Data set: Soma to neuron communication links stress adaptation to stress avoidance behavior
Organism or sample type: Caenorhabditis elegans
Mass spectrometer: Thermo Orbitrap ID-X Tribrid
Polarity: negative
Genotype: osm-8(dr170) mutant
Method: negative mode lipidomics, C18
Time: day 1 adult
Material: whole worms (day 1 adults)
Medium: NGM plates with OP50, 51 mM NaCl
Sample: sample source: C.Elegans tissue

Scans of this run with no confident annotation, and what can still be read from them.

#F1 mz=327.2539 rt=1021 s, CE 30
327.2550 100 <C19H35O4- precursor>
59.0138 48 <C2H3O2->
64.9710 25
80.1038 23
What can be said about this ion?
Best ion formula, uncertain: C19H35O4-. Confidence 0.86. The spectrum may be mixed.

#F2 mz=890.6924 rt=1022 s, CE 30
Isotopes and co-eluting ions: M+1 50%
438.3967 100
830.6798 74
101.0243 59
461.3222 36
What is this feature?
Best ion formula, uncertain: C49H96NO12-.

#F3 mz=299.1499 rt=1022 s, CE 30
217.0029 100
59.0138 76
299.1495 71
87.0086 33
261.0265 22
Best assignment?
Best ion formula, uncertain: C15H23O6-. This scan alone may not settle the call. The spectrum may be mixed.

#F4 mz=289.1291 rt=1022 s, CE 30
59.0138 100 <C2H3O2->
228.9745 10
60.0171 9
289.1296 7 <C13H21O7- precursor>
204.9744 6
97.0660 6 <C6H9O->
Which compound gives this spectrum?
The ion is C13H21O7-. This scan alone may not settle the call. Confidence 0.96. The spectrum may be mixed.

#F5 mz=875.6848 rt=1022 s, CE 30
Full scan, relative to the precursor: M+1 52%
801.6478 100 <C45H90N2O7P- (C3H6O2 lost)>
168.0430 40 <C4H11NO4P->
297.2805 15 <C19H37O2->
802.6552 14
295.2648 11 <C19H35O2->
296.2684 8
298.2842 8
801.8354 6
352.7026 3
Identity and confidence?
Likely the lipid SM 41:1;O3 (C46H93N2O7P, [M+CH3COO]-). Confidence 0.84.

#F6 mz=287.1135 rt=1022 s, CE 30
59.0138 100 <C2H3O2->
227.9734 14
203.9733 11
287.1152 6 <C13H19O7- precursor>
228.9838 5
99.0450 4 <C5H7O2->
87.0092 4 <C3H3O3->
185.9627 4
176.0483 3
157.0266 3
177.0815 3
Best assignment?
Best ion formula, uncertain: C13H19O7-. Confidence 0.56. The spectrum may be mixed.

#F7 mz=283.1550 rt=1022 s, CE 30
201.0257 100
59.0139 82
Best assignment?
Best ion formula, uncertain: C15H23O5-. This scan alone may not settle the call. The spectrum may be mixed.

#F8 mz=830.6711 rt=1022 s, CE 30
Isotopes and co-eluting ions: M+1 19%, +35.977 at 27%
438.3953 100 <C27H52NO3->
89.0243 60 <C3H5O3->
101.0246 43 <C4H5O3->
119.0350 34 <C4H7O4->
174.0091 17
Annotation?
Likely formula C47H93NO10 ([M-H]-, ion C47H92NO10-). Confidence 0.86.

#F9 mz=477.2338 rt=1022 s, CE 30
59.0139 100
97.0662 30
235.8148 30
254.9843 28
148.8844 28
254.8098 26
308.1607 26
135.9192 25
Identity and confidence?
Best ion formula, uncertain: C22H37O11-. This scan alone may not settle the call. The spectrum may be mixed.

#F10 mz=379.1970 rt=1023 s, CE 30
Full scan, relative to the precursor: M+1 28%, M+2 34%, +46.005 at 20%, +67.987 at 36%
297.2432 100
57.0348 83 <C3H5O->
97.0663 77 <C6H9O->
59.0137 75 <C2H3O2->
132.0693 62
Annotation?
The ion is C17H31O9-. This scan alone may not settle the call. Confidence 0.94.

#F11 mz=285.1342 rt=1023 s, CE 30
121.0296 100 <C7H5O2->
59.0138 86 <C2H3O2->
285.1339 30 <C14H21O6- precursor>
172.0120 26
81.8869 22
182.8119 22
What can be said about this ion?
Best ion formula, uncertain: C14H21O6-. Confidence 0.86. The spectrum may be mixed.

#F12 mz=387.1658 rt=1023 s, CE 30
59.0139 100 <C2H3O2->
141.0171 85
57.0346 20 <C3H5O->
143.0709 19 <C7H11O3->
113.0608 18 <C6H9O2->
90.0902 18
Best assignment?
Best ion formula, uncertain: C18H27O9-. This scan alone may not settle the call. Confidence 0.88. The spectrum may be mixed.

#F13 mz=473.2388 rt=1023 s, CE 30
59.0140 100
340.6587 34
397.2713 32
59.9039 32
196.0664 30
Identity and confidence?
Best ion formula, uncertain: C23H37O10-. Another ion of the same compound would help confirm this. The spectrum may be mixed.

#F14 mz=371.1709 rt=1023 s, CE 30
59.0138 100 <C2H3O2->
93.9306 27
76.9962 22
Annotation?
The ion is C18H27O8-. This scan alone may not settle the call. Confidence 0.95. The spectrum may be mixed.

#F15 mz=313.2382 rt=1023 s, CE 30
59.0137 100 <C2H3O2->
313.2394 71 <C18H33O4- precursor>
91.0222 58
87.0087 24 <C3H3O3->
71.0160 22
Annotation?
Best ion formula, uncertain: C18H33O4-. Confidence 0.57. The spectrum may be mixed.

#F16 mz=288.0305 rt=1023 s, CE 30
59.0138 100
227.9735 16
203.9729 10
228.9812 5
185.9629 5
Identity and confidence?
Ranked ion formulas (unconfirmed): C7H15NO7PS- (100% of fragment height). The spectrum may be mixed.

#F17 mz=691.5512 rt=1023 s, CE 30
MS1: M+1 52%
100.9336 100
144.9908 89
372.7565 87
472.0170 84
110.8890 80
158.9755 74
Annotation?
Likely inorganic or metal-containing ion. Confidence 0.65.

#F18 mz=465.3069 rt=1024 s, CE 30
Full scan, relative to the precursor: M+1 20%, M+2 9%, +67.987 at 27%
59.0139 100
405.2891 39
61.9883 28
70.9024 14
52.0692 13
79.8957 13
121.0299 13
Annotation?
Ranked ion formulas (unconfirmed): C24H41N4O5- (70% of fragment height).

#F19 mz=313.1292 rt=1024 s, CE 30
59.0137 100 <C2H3O2->
91.0221 53
87.0088 24 <C3H3O3->
259.8351 21
214.1187 20
226.7400 19
Which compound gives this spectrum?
Best ion formula, uncertain: C15H21O7-. Another ion of the same compound would help confirm this. Confidence 0.86. The spectrum may be mixed.

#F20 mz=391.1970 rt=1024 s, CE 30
59.0139 100 <C2H3O2->
87.0088 23 <C3H3O3->
166.1832 17
214.8819 15
Annotation?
Best ion formula, uncertain: C18H31O9-. Confidence 0.80. The spectrum may be mixed.

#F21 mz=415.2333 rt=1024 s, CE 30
59.0138 100 <C2H3O2->
87.0087 47 <C3H3O3->
355.1754 19 <C18H27O7- (C3H8O lost)>
66.8976 18
71.9949 18
97.0655 15 <C6H9O->
Best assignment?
Best ion formula, uncertain: C21H35O8-. Confidence 0.76. The spectrum may be mixed.

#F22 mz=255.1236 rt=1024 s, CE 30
173.0454 100 <C7H9O5- (C6H10 lost)>
255.1227 80 <C13H19O5- precursor>
59.0139 59 <C2H3O2->
118.9757 50
109.9516 47
89.9414 47
Identity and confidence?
Best ion formula, uncertain: C13H19O5-. Confidence 0.68. The spectrum may be mixed.
